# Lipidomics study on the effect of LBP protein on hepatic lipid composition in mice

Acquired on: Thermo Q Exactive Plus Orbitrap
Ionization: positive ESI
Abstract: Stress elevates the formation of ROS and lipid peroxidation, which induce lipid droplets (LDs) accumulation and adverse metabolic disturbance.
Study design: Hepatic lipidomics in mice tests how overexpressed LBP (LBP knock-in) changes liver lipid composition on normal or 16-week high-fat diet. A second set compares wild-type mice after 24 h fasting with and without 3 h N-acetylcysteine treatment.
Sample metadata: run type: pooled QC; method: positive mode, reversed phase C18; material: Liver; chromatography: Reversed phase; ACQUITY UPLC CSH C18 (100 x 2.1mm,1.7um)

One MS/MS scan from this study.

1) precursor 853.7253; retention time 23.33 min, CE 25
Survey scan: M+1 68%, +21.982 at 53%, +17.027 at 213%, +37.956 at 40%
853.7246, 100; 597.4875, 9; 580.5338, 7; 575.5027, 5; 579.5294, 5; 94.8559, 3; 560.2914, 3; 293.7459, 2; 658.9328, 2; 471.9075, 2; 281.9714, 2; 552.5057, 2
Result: Best ion formula, uncertain: C53H98NaO6+. A better scan would help confirm this.
